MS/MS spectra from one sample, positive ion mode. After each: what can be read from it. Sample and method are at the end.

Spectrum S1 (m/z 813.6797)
strong (>30%): 184.073 [C5H15NO4P+]
medium (5-30%): 185.074 813.688 [precursor]
weak (<5%): 115.073 213.006 229.005 244.231 261.106 313.194 323.261 463.312 590.482 614.373 614.621 629.617 661.994 699.610 725.601 769.675 770.684 771.671 779.622 796.639 799.673 810.552 810.654 811.527 811.659
Assignment: Ion C47H94N2O6P+, likely [M+H]+ of C47H93N2O6P; structure open. Class: Sphingolipids. This scan alone may not settle the call. Estimated probability 0.83. tR 7.9 min.

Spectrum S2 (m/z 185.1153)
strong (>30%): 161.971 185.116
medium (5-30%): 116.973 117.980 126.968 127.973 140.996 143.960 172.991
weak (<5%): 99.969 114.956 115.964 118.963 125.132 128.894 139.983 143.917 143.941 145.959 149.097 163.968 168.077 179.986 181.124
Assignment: No formula scored well. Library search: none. tR 10.0 min.

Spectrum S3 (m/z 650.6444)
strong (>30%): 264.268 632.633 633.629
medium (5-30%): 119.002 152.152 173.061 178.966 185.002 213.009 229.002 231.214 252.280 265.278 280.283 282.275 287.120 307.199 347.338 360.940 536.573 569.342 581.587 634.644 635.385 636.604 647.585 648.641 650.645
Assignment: Ion C42H84NO3+, likely [M+H]+ of C42H83NO3; structure open. tR 8.6 min.

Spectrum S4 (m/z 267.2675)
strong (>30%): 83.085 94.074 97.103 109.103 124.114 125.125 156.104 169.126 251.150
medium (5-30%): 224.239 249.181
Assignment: Tentative composition C18H35O+. tR 8.9 min.

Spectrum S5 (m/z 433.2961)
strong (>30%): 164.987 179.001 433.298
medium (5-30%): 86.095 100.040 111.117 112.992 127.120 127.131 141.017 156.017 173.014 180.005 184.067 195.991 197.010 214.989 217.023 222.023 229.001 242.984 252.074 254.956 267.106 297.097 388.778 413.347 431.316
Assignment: No formula scored well. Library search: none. tR 8.0 min.

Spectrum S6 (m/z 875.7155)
strong (>30%): 184.072 [C5H15NO4P+] 875.722 [precursor]
medium (5-30%): 185.075 846.670 872.624 872.680 873.614 873.696
weak (<5%): 113.073 114.091 124.996 185.092 [C8H13N2O3+] 213.010 257.118 270.995 283.274 307.062 314.980 383.168 396.958 408.181 461.316 467.082 469.382 621.119 663.330 871.693 873.496
Assignment: Tentatively the lipid PC 41:1 (C49H96NO8P, [M+NH4]+). This scan alone may not settle the call. Estimated probability 0.58. tR 7.4 min.

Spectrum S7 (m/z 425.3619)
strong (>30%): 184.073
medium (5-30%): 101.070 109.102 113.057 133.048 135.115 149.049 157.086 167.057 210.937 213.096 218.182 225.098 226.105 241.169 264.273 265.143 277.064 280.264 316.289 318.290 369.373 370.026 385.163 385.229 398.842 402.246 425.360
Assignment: No formula scored well. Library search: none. tR 7.4 min.

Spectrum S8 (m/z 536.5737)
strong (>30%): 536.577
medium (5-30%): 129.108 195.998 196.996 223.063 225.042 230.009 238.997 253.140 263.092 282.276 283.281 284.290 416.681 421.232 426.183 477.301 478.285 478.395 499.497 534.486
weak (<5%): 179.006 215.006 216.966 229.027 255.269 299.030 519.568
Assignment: Tentative composition C36H74NO+. This scan alone may not settle the call. tR 8.8 min.

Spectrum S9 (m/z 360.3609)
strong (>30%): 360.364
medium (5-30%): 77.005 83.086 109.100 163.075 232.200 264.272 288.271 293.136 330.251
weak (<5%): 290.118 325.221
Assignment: No formula scored well. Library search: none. tR 8.0 min.

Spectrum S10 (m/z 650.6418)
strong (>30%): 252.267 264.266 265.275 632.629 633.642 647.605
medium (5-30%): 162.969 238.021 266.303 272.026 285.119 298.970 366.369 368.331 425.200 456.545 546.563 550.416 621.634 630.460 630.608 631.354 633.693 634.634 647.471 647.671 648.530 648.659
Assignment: Tentative composition C42H84NO3+. tR 9.1 min.

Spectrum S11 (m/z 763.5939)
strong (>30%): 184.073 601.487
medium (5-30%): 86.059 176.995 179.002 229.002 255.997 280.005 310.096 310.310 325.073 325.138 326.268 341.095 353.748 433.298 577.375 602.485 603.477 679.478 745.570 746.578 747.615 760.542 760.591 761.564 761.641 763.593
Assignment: Likely the lipid PC 33:1 (C41H80NO8P, [M+NH4]+). tR 7.6 min.

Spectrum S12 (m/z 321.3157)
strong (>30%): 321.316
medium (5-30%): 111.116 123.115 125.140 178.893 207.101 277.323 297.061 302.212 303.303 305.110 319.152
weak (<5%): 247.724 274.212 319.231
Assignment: The ion is C22H41O+. This scan alone may not settle the call. tR 8.2 min.

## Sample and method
Instrument: maXis
Sample: method: C18 reverse phase, ESI positive, maXis; run type: blank
Study: Children Saliva
